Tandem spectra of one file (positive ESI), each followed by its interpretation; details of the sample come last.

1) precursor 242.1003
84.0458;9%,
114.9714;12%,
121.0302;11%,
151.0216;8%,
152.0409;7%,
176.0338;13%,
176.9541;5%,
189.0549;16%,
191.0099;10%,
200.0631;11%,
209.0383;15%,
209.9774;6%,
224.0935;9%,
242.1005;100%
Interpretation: Best ion formula, uncertain: C9H17NNaO5+. This ion alone may not settle the call. Observed at 1.1 min.

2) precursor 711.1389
127.0380;16%,
177.0508;6%,
187.0675;6%,
233.0290;6% = C8H9O8+,
265.0917;6% = C10H17O8+,
272.0476;6%,
281.1094;7%,
296.9017;6%,
297.0567;6%,
308.1128;6%,
324.1090;7%,
337.0524;23% = C13H14NaO9+,
353.0838;21% = C14H18NaO9+,
375.1090;13% = C19H19O8+,
376.0920;10% = C20H17NaO6+•,
381.1755;6%,
395.0503;6%,
395.0764;7% = C21H15O8+,
396.3966;9%,
397.0729;100% = C15H18NaO11+,
398.0763;47%,
417.0836;6%
Interpretation: Best ion formula, uncertain: C28H32NaO20+. This scan alone may not settle the call. Observed at 1.2 min.

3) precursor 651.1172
101.1090;2%,
105.0337;5% = C7H5O+,
171.0535;2%,
195.0669;3%,
238.0963;3%,
298.0582;2%,
299.0681;3%,
302.0570;3%,
315.0653;4%,
316.0752;3%,
317.8738;2%,
337.0529;100% = C13H14NaO9+,
337.1048;12% = C18H18NaO5+,
338.0586;14%,
338.1187;4%,
339.0595;4%,
342.0652;2%,
355.0700;2%,
389.9991;2%,
408.0848;2%,
489.1356;3%
Interpretation: Best ion formula, uncertain: C26H28NaO18+. Class: Tannins. Observed at 1.2 min.

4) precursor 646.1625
105.0351;54%,
111.0078;8% = C5H3O3+,
123.0478;8%,
231.0468;8%,
279.0527;13% = C16H9NO4+•,
297.0590;88%,
298.0615;16%,
313.0083;8%,
315.0112;8%,
315.0694;79%,
316.0826;9% = C16H14NO6+,
316.1305;10% = C18H20O5+•,
331.0927;13%,
331.1415;13% = C18H21NO5+•,
332.0984;100% = C13H18NO9+,
333.0999;25%,
337.0544;81% = C15H13O9+,
337.1088;20% = C20H17O5+,
437.0273;9%,
441.0135;11% = C13H13O17+,
471.1793;10%,
492.0309;8%
Interpretation: Best ion formula, uncertain: C26H32NO18+. Observed at 1.2 min.

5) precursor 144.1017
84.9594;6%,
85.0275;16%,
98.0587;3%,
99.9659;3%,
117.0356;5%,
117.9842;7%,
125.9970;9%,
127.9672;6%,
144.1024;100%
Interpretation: Best ion formula, uncertain: C7H14NO2+. Observed at 1.2 min.

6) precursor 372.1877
85.0306;100%,
91.0408;12%,
97.0295;56% = C5H5O2+,
115.0394;88% = C5H7O3+,
127.0395;41% = C6H7O3+,
130.0582;11%,
131.0402;12%,
133.0494;69% = C5H9O4+,
145.0493;53% = C6H9O4+,
147.0437;23% = C9H7O2+,
163.0606;53% = C6H11O5+,
193.1101;16% = C11H15NO2+•,
213.0648;12%,
217.0902;12%,
223.0597;15%,
223.1118;24%,
229.0747;12%,
259.0849;15%,
269.0762;13%,
279.0795;22%,
295.1028;72% = C11H19O9+,
351.9916;13%
Interpretation: C14H30NO10+; most likely C14H26O10 as [M+NH4]+. No structure assigned. This scan alone may not settle the call. Observed at 1.2 min.
Candidates for C14H26O10 [M+NH4]+, with the chance of each: CCCOC1OC(CO)C(O)C(O)C1OC1OCC(O)C(O)C1O 26%; CCCOC1OC(COC2OCC(O)C(O)C2O)C(O)C(O)C1O 11%; CC(C)OC1OC(COC2OCC(O)C(O)C2O)C(O)C(O)C1O 9%; CC(C)OC1OC(COC2OC(CO)C(O)C2O)C(O)C(O)C1O 7%; CC(C)OC1OC(COC2OCC(O)(CO)C2O)C(O)C(O)C1O 3%; not listed 44%

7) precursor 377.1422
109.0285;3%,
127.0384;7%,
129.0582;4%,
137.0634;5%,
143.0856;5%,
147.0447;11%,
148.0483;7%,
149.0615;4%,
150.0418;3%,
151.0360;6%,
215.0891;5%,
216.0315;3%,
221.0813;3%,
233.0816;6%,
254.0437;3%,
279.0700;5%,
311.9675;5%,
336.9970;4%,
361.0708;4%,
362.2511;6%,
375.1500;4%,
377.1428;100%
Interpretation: Best ion formula, uncertain: C14H26NaO10+. This ion alone may not settle the call. Observed at 1.3 min.

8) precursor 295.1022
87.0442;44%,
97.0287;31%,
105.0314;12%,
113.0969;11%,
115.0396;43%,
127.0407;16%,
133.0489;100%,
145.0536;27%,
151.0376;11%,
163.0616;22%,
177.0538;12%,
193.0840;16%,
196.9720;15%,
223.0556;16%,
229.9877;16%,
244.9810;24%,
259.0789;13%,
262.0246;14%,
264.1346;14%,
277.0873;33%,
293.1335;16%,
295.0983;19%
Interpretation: The ion is C11H19O9+. Observed at 1.3 min.

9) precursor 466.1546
85.0278;13% = C4H5O2+,
87.0435;11% = C4H7O2+,
97.0258;9%,
103.0376;5%,
115.0390;80% = C5H7O3+,
133.0487;100% = C5H9O4+,
137.0250;44%,
145.0481;5%,
150.0798;9%,
151.0426;9%,
155.0345;77% = C7H7O4+,
156.0363;5%,
157.0424;6%,
202.0829;6%,
213.0274;4%,
234.0153;6%,
241.0672;10%,
259.0820;18% = C11H15O7+,
295.1010;21%,
317.0862;7% = C13H17O9+,
373.0380;5%,
464.1559;7%
Interpretation: Best ion formula, uncertain: C18H28NO13+. This scan alone may not settle the call. Observed at 1.3 min.

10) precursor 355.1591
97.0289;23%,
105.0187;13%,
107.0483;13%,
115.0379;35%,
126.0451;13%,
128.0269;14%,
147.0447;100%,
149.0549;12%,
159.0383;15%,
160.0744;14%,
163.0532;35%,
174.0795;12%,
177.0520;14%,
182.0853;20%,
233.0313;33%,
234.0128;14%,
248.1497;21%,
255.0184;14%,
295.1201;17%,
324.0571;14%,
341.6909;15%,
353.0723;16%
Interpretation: Best ion formula, uncertain: C14H27O10+. This scan alone may not settle the call. Observed at 1.3 min.

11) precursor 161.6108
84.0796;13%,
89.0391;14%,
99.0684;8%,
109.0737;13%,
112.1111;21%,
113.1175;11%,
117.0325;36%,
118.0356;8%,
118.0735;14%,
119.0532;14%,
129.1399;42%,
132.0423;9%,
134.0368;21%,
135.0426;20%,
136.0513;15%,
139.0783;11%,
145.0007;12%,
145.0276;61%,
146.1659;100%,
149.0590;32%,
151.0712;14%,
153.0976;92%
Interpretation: Formula: undetermined. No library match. Observed at 1.3 min.

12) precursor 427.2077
117.0341;4%,
122.0406;4%,
127.0398;6% = C6H7O3+,
143.1002;4%,
145.0264;24%,
150.0608;4%,
155.0476;6%,
177.0550;100% = C10H9O3+,
178.0595;17%,
207.0596;5%,
221.0853;5%,
237.0363;4% = C6H9N2O8+,
245.1228;6%,
249.0660;5%,
252.9777;6%,
265.1519;9%,
299.0938;4%,
300.1060;4%,
319.1888;5%,
333.0435;4%,
425.1060;11%,
427.2074;71% = C20H31N2O8+ (precursor)
Interpretation: C20H31N2O8+; most likely C20H30N2O8 as [M+H]+. No structure assigned. Class: Organooxygen compounds. This scan alone may not settle the call. Observed at 1.3 min.
Candidates for C20H30N2O8 [M+H]+, with the chance of each: COc1cc(C=CC(=O)NCCCCN)ccc1OC1OC(CO)C(O)C(O)C1O (in silico) 21%; not listed 79%

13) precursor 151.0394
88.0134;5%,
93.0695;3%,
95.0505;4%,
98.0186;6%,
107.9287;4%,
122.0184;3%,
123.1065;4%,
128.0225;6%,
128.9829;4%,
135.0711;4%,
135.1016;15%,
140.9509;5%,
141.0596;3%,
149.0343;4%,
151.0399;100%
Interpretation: Formula: undetermined. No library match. Observed at 1.3 min.

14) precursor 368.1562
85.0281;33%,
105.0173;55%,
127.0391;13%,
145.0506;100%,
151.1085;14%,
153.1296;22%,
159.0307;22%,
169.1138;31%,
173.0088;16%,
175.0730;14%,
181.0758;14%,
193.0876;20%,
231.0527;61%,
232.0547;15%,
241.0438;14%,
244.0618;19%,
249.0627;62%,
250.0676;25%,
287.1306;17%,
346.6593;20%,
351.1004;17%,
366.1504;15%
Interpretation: Best ion formula, uncertain: C14H26NO10+. This scan alone may not settle the call. Observed at 1.3 min.

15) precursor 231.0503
81.0359;9%,
82.0407;12%,
85.0275;45% = C4H5O2+,
86.9969;7%,
97.0295;10% = C5H5O2+,
100.0373;7%,
105.0178;15% = C3H5O4+,
109.0263;37%,
113.9645;7%,
127.0385;100% = C6H7O3+,
129.0720;10%,
134.1030;8%,
145.0372;7%,
168.0370;8%,
176.0433;9%,
185.1656;7%,
186.0607;7%,
187.0469;15%,
206.9994;7%,
211.0569;7%,
213.0374;36%,
231.0509;49% = C9H11O7+ (precursor)
Interpretation: Best ion formula, uncertain: C9H11O7+. Possibly formed in the source. Observed at 1.4 min.

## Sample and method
Species: Citrus sinensis
MS platform: maXis 4G
Preparation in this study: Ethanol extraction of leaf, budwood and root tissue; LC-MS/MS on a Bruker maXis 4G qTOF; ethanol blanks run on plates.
This injection: extract: ethanol; genotype: rootstock 897 (Cleo x Flying Dragon Trifoliate); setting: orchard grove; health: Sick; disease rating: 4; strain: Ruby Red scion; material: Budwood
Project: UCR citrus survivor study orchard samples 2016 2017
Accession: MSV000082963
